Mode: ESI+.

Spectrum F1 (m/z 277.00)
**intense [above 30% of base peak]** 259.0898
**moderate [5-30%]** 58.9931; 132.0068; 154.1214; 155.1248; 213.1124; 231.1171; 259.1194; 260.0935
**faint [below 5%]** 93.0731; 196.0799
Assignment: Reads as inorganic or metal-containing ion. A better scan would help confirm this. (p = 0.78). Retention time: 6.2 min.

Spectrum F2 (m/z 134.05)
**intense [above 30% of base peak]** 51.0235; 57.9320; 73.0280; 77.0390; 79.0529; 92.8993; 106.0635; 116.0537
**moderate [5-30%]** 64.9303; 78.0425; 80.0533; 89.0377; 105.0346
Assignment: Reads as inorganic or metal-containing ion. A better scan would help confirm this. (p = 0.78). Retention time: 6.0 min.

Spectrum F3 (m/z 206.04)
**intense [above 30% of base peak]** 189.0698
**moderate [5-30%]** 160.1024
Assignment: Reads as siloxane background ion. A better scan would help confirm this. (p = 0.93). Retention time: 5.9 min.

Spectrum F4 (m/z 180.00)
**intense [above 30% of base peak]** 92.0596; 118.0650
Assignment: Reads as inorganic or metal-containing ion. A better scan would help confirm this. (p = 0.78). Retention time: 6.0 min.

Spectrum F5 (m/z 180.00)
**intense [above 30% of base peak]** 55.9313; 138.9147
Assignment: Reads as inorganic or metal-containing ion. A better scan would help confirm this. (p = 0.78). Retention time: 5.9 min.

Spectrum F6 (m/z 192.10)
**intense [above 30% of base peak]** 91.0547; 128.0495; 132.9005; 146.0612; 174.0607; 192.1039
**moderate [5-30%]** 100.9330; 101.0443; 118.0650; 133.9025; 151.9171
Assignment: Reads as inorganic or metal-containing ion. A better scan would help confirm this. (p = 0.78). Retention time: 6.0 min.

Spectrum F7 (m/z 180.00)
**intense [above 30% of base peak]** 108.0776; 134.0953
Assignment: Reads as inorganic or metal-containing ion. A better scan would help confirm this. (p = 0.78). Retention time: 6.1 min.

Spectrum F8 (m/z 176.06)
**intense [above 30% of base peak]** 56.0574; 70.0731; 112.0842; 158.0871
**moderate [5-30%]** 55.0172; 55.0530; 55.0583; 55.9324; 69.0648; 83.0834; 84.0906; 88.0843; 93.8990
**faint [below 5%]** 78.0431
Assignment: Reads as inorganic or metal-containing ion. A better scan would help confirm this. (p = 0.78). Retention time: 6.1 min.

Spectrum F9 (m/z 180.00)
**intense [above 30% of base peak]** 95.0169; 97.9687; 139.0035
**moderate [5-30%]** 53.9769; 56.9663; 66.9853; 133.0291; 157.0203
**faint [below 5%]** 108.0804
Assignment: Reads as calcium adduct ion (CaC6H8N2S+). (p = 0.56). Retention time: 6.4 min.

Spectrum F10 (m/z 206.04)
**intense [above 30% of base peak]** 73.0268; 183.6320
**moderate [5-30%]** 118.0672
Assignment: Reads as siloxane background ion. A better scan would help confirm this. (p = 0.93). Retention time: 6.0 min.

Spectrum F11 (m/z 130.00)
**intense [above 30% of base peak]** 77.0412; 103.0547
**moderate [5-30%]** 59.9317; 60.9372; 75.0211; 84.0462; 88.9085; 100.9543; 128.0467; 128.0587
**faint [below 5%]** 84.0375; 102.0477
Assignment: Reads as inorganic or metal-containing ion. A better scan would help confirm this. (p = 0.78). Retention time: 5.9 min.

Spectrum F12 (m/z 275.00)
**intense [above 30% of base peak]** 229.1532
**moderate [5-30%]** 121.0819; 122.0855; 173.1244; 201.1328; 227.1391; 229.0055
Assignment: Reads as inorganic or metal-containing ion. A better scan would help confirm this. (p = 0.78). Retention time: 6.1 min.

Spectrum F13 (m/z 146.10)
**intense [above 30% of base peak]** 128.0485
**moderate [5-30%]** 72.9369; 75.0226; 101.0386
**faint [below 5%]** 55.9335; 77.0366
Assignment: Reads as inorganic or metal-containing ion. A better scan would help confirm this. (p = 0.78). Retention time: 6.1 min.

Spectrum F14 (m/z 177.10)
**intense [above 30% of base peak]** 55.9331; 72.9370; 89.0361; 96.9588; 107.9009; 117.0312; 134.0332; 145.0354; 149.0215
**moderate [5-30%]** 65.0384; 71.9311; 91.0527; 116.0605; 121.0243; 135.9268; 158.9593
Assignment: Reads as inorganic or metal-containing ion. A better scan would help confirm this. (p = 0.78). Retention time: 6.2 min.

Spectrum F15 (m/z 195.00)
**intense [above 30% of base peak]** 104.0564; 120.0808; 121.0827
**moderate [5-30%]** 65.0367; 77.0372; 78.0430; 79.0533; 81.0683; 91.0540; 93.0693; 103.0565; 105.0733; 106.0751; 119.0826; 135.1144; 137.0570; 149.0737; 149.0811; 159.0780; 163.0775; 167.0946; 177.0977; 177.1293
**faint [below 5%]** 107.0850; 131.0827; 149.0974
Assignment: Formula: undetermined. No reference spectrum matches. Retention time: 6.0 min.

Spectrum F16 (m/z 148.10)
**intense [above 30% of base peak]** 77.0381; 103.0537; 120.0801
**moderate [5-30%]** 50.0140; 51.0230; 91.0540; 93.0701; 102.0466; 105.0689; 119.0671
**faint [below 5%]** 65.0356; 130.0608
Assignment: By mass alone: 93.0701 C7H9+, 91.0540 C7H7+, 77.0381 C6H5+. Formula: undetermined. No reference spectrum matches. Retention time: 6.0 min.

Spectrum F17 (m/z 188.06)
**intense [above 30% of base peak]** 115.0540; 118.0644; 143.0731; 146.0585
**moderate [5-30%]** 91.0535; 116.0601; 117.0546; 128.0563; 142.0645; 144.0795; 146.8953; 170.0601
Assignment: Reads as inorganic or metal-containing ion. A better scan would help confirm this. (p = 0.78). Retention time: 6.4 min.

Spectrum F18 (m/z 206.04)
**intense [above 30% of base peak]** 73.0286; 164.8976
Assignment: Reads as siloxane background ion. A better scan would help confirm this. (p = 0.93). Retention time: 6.1 min.

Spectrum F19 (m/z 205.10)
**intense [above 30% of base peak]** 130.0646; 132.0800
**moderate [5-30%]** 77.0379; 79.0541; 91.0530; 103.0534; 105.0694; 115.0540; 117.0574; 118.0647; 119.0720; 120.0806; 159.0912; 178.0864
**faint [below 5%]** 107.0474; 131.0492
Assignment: By mass alone: 115.0540 C9H7+, 105.0694 C8H9+, 79.0541 C6H7+. Formula: undetermined. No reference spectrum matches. Retention time: 6.3 min.

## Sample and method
Sample origin: Mus musculus
Mass spectrometer: ABI Sciex 5600 TripleTOF
Preparation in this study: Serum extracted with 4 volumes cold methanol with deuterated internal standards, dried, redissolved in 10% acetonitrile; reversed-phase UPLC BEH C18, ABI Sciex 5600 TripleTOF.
Sample: genotype: wild type; material: serum; treatment: none (chow diet); chromatography: Reversed phase; ACQUITY UPLC BEH C18 (100 x 2.1mm,1.7um)
Study: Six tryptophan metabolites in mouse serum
